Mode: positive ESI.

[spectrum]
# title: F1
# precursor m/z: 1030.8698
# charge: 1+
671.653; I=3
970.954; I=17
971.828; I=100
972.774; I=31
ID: Tentative composition C67H114NO6+. The selected precursor is its M+2 isotope peak. RT 22.3 min.

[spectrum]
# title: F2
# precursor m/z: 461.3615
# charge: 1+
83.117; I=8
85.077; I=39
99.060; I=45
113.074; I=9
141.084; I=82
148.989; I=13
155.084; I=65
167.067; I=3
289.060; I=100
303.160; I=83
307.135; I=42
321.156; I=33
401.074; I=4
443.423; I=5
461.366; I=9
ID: Tentative composition C29H49O4+. A better scan would help confirm this. Much of the strong signal is not assigned to this ion. RT 22.4 min.

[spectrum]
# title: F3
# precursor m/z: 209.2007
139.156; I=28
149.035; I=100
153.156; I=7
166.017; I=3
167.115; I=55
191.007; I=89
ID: The ion is C13H25N2+. A better scan would help confirm this. Much of the strong signal is not assigned to this ion. RT 22.4 min.

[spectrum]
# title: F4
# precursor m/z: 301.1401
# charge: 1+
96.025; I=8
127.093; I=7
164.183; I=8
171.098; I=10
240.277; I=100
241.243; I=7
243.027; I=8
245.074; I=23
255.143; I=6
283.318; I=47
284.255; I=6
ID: The ion is C16H22NaO4+. Another ion of the same compound would help confirm this. RT 22.5 min.

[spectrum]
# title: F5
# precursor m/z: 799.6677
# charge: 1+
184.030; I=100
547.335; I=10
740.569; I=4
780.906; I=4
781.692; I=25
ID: Tentative composition C46H92N2O6P+. A better scan would help confirm this. RT 22.6 min.

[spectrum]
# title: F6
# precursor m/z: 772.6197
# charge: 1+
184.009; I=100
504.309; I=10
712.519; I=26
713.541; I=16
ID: A weak lead: PC O-36:2, C44H86NO7P, [M+H]+. A better scan would help confirm this. RT 22.6 min.
Annotated peaks: 504.309: C25H47NO7P+

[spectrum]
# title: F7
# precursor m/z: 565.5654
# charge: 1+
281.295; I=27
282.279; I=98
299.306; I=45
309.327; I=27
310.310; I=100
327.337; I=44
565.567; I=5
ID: Likely N-[2-(hexadecanoylamino)ethyl]octadecanamide, CCCCCCCCCCCCCCCCCC(=O)NCCNC(=O)CCCCCCCCCCCCCCC or a close isomer (C36H72N2O2, [M+H]+). Likely class: Fatty Acyls. RT 22.8 min.
Chance of each structure for C36H72N2O2 [M+H]+: N-[2-(hexadecanoylamino)ethyl]octadecanamide, CCCCCCCCCCCCCCCCCC(=O)NCCNC(=O)CCCCCCCCCCCCCCC 0.73; something else 0.27
Annotated peaks: 281.295: C18H37N2+; 282.279: C18H36NO+; 299.306: C18H39N2O+; 309.327: C20H41N2+; 310.310: C20H40NO+; 327.337: C20H43N2O+; 565.567: C36H73N2O2+ (precursor)

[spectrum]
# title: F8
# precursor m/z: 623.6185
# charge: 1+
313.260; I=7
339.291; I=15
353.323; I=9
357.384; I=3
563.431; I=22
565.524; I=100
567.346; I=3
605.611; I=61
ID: Likely inorganic or metal-containing ion. A better scan would help confirm this. RT 22.8 min.

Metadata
MS platform: LTQ Velos ETD
Preparation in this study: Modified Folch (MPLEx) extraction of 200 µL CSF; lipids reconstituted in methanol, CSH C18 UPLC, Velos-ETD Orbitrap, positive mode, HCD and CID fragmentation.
Method: lipidomics LC-MS/MS positive mode
Run type: pooled QC
Project: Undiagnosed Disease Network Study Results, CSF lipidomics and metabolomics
